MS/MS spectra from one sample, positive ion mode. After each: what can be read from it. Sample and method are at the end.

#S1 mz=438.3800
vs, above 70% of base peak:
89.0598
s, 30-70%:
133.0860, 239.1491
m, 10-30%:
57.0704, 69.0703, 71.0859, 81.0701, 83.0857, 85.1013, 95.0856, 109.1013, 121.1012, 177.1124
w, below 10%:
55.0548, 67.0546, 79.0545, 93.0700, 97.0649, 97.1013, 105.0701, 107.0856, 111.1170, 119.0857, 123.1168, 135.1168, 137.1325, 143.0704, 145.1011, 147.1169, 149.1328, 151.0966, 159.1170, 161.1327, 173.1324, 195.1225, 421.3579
C23H52NO6+; most likely C23H48O6 as [M+NH4]+. No structure assigned. A better scan would help confirm this. Confidence 0.71. RT = 5.6 min.
Ranked candidates for C23H48O6 [M+NH4]+: 2-[2-[2-[2-(2-tridecoxyethoxy)ethoxy]ethoxy]ethoxy]ethanol, CCCCCCCCCCCCCOCCOCCOCCOCCOCCO, p=18%; none of these, p=82%

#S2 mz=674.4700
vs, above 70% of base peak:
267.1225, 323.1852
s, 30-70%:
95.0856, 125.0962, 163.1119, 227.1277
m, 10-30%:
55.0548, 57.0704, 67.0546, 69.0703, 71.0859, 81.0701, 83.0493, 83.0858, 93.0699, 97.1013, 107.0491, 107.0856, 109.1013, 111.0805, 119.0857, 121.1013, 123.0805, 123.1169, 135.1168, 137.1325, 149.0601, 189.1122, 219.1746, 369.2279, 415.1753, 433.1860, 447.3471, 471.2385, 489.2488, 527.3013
Low-mass fragments fit 163.1119 C11H15O+, 109.1013 C8H13+, 97.1013 C7H13+, 95.0856 C7H11+, 81.0701 C6H9+. RT = 5.6 min

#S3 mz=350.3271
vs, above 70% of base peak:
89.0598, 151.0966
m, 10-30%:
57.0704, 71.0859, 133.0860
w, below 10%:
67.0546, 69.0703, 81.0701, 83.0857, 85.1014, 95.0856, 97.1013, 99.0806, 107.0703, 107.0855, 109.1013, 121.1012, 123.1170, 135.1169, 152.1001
Fragment formulas: 151.0966 C6H15O4+, 85.1014 C6H13+, 71.0859 C5H11+, 57.0704 C4H9+. Tentatively 2-[2-(2-tridecoxyethoxy)ethoxy]ethanol, CCCCCCCCCCCCCOCCOCCOCCO or a related isomer (C19H40O4, [M+NH4]+). Class: Organooxygen compounds. Confidence 0.56. RT = 5.6 min.
Ranked candidates for C19H40O4 [M+NH4]+: 2-[2-(2-tridecoxyethoxy)ethoxy]ethanol, CCCCCCCCCCCCCOCCOCCOCCO, p=56%; 2-[2-[2-(11-methyldodecoxy)ethoxy]ethoxy]ethanol, CC(C)CCCCCCCCCCOCCOCCOCCO, p=7%; none of these, p=37%

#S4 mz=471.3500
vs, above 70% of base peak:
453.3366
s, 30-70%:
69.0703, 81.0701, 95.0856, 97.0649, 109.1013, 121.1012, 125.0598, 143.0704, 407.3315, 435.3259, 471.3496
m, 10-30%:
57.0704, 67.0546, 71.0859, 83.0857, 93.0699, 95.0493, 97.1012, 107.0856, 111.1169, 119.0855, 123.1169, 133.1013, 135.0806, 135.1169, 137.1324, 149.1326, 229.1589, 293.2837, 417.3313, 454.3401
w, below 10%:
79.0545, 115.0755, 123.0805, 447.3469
Low-mass fragments fit 143.0704 C7H11O3+, 125.0598 C7H9O2+, 97.0649 C6H9O+, 95.0856 C7H11+, 69.0703 C5H9+. RT = 5.6 min

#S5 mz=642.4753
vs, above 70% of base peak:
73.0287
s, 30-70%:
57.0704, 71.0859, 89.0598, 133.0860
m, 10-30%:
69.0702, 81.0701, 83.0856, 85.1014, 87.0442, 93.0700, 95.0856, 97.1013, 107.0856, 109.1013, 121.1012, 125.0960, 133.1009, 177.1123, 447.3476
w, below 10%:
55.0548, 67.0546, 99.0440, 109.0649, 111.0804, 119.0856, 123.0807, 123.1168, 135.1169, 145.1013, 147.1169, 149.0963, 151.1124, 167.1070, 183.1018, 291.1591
C32H68NO11+; most likely C32H64O11 as [M+NH4]+. No structure assigned. A better scan would help confirm this. Confidence 0.79. RT = 5.6 min.
Ranked candidates for C32H64O11 [M+NH4]+: CCCCCCCCCCCCCOCCOCCOCCOCCOCCOCCOCCOCCOCCOC=O (in silico), p=11%; CCCCCCCCCCCCCOCCOCCOCCOCCOCCOCCOCCOCCOCCC(=O)O, p=4%; none of these, p=85%

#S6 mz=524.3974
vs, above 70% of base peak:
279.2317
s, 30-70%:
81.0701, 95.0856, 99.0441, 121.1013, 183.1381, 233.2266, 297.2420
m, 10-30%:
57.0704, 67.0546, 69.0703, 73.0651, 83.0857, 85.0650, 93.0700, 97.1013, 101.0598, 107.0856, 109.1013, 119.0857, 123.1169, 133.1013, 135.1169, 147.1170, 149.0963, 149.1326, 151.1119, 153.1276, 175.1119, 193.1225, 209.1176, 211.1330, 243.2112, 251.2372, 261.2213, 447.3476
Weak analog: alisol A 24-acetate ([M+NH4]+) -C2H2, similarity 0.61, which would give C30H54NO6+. Tentative formulas, best first: C27H58NO6S+ 0.69. Under C27H58NO6S+: fragment formulas: 279.2317 C18H31O2+, 183.1381 C11H19O2+, 95.0856 C7H11+, 81.0701 C6H9+. RT = 5.6 min

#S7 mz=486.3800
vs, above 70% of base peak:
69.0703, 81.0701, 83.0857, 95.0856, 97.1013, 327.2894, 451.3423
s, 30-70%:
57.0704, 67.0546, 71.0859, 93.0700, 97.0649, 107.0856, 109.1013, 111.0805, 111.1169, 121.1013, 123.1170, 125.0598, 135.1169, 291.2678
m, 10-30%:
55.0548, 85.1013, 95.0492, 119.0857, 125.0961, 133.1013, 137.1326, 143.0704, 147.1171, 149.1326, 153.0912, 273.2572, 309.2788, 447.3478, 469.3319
Fragment formulas: 327.2894 C20H39O3+, 97.1013 C7H13+, 95.0856 C7H11+, 81.0701 C6H9+. Tentative composition C27H52NO6+. Confidence 0.59. RT = 5.6 min

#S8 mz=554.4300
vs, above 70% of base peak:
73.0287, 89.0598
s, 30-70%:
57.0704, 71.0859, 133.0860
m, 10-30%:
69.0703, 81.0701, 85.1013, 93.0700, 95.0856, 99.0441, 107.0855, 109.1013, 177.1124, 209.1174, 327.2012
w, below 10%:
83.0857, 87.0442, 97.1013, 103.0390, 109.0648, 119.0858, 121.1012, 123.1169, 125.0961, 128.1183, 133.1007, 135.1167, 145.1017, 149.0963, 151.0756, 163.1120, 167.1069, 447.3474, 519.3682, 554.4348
Low-mass fragments fit 89.0598 C4H9O2+, 85.1013 C6H13+, 73.0287 C3H5O2+, 71.0859 C5H11+, 57.0704 C4H9+. Commonly read as 89.0598 (polyethylene glycol unit), though other structures fit. RT = 5.7 min

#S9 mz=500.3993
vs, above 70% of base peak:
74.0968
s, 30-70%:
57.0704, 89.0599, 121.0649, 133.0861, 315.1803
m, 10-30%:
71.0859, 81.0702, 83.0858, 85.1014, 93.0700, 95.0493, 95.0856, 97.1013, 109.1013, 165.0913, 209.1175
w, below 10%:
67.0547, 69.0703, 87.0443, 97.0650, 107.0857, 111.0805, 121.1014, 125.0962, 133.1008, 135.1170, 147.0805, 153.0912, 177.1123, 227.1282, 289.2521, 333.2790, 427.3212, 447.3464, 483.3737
Low-mass fragments fit 121.0649 C8H9O+, 89.0599 C4H9O2+, 74.0968 C4H12N+, 71.0859 C5H11+, 57.0704 C4H9+. Commonly read as 89.0599 (polyethylene glycol unit), though other structures fit. RT = 5.7 min

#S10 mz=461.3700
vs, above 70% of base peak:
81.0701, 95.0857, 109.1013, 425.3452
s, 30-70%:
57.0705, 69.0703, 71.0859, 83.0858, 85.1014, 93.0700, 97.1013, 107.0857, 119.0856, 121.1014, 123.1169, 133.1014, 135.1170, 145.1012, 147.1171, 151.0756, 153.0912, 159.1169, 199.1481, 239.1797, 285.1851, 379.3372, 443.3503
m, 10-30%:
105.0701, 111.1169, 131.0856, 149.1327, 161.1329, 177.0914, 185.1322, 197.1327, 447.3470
Low-mass fragments fit 109.1013 C8H13+, 95.0857 C7H11+, 81.0701 C6H9+, 71.0859 C5H11+, 57.0705 C4H9+. RT = 5.7 min

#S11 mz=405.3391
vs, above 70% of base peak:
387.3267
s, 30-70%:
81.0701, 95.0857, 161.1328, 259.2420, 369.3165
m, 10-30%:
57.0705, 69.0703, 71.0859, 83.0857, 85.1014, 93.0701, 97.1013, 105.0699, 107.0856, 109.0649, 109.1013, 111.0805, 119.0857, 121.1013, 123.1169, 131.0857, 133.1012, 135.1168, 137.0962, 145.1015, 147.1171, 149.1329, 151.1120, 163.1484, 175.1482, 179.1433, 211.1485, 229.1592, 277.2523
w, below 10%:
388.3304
Low-mass fragments fit 161.1328 C12H17+, 135.1168 C10H15+, 107.0856 C8H11+, 95.0857 C7H11+, 81.0701 C6H9+. RT = 5.7 min

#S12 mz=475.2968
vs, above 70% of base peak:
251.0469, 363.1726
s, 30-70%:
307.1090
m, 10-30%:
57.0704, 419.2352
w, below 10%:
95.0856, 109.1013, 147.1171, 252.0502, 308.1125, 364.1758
Fragments: 363.1726 C20H28O4P+, 251.0469 C12H12O4P+. [M+H]+ of C28H43O4P; best candidate, uncertain: bis(2,4-ditert-butylphenyl) hydrogen phosphate, CC(C)(C)c1ccc(OP(=O)(O)Oc2ccc(C(C)(C)C)cc2C(C)(C)C)c(C(C)(C)C)c1. Class: Organic phosphoric acids and derivatives. Confidence 0.58. RT = 5.7 min.
Ranked candidates for C28H43O4P [M+H]+: bis(2,4-ditert-butylphenyl) hydrogen phosphate, CC(C)(C)c1ccc(OP(=O)(O)Oc2ccc(C(C)(C)C)cc2C(C)(C)C)c(C(C)(C)C)c1, p=58%; none of these, p=42%

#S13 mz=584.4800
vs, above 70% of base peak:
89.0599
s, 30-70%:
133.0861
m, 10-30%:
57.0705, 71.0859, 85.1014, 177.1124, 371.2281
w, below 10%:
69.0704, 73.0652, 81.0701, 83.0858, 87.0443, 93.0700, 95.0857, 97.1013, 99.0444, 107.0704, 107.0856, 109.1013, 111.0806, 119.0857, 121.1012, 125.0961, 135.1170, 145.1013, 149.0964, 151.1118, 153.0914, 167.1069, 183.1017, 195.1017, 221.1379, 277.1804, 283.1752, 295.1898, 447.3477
Low-mass fragments fit 95.0857 C7H11+, 89.0599 C4H9O2+, 85.1014 C6H13+, 71.0859 C5H11+, 57.0705 C4H9+. Commonly read as 89.0599 (polyethylene glycol unit), though other structures fit. RT = 5.7 min

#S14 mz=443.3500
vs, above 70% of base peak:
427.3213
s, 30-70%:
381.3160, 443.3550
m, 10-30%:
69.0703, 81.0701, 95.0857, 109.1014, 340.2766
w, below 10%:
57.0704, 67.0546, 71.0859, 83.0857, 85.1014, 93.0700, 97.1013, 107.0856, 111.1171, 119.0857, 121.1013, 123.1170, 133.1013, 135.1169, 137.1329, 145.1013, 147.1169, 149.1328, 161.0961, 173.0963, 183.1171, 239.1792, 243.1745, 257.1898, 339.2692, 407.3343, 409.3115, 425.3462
Ion formula C29H47O3+; adduct and structure open. Class: Steroids and steroid derivatives. A better scan would help confirm this. Confidence 0.95. RT = 5.7 min

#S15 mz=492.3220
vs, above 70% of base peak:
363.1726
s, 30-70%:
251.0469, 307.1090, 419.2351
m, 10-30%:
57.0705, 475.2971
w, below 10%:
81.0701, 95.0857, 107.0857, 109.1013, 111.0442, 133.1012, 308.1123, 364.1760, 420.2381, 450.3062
Fragment formulas: 419.2351 C24H36O4P+, 363.1726 C20H28O4P+, 307.1090 C16H20O4P+, 251.0469 C12H12O4P+. [M+NH4]+ of C28H43O4P; best candidate, uncertain: bis(2,4-ditert-butylphenyl) hydrogen phosphate, CC(C)(C)c1ccc(OP(=O)(O)Oc2ccc(C(C)(C)C)cc2C(C)(C)C)c(C(C)(C)C)c1. Class: Organic phosphoric acids and derivatives. Confidence 0.63. RT = 5.7 min.
Ranked candidates for C28H43O4P [M+NH4]+: bis(2,4-ditert-butylphenyl) hydrogen phosphate, CC(C)(C)c1ccc(OP(=O)(O)Oc2ccc(C(C)(C)C)cc2C(C)(C)C)c(C(C)(C)C)c1, p=63%; bis(2,6-ditert-butylphenyl) hydrogen phosphate, CC(C)(C)c1cccc(C(C)(C)C)c1OP(=O)(O)Oc1c(C(C)(C)C)cccc1C(C)(C)C, p=4%; bis(3,5-ditert-butylphenyl) hydrogen phosphate, CC(C)(C)c1cc(OP(=O)(O)Oc2cc(C(C)(C)C)cc(C(C)(C)C)c2)cc(C(C)(C)C)c1, p=3%; none of these, p=30%

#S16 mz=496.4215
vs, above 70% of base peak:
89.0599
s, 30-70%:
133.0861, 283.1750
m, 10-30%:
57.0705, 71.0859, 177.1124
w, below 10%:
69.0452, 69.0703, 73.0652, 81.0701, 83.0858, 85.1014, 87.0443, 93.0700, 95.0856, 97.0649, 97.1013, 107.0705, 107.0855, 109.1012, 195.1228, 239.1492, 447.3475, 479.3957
Main product ions: 283.1750 C12H27O7+, 71.0859 C5H11+, 57.0705 C4H9+. C26H58NO7+; most likely C26H54O7 as [M+NH4]+. No structure assigned. Confidence 0.88. RT = 5.7 min.
Ranked candidates for C26H54O7 [M+NH4]+: 3,6,9,12,15,18-Hexaoxadotriacontan-1-ol, CCCCCCCCCCCCCCOCCOCCOCCOCCOCCOCCO, p=30%; CCCCCCCCCCCCC(C)OCCOCCOCCOCCOCCOCCO (in silico), p=7%; none of these, p=63%

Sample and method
Organism: Homo sapiens
Instrument: Q Exactive
Sample metadata: clinical group: healthy; material: oral cavity; extract: ethanol-water (9:1); method: C18 positive ESI, Q Exactive
Dataset: Amerindians UrbanizationGradient
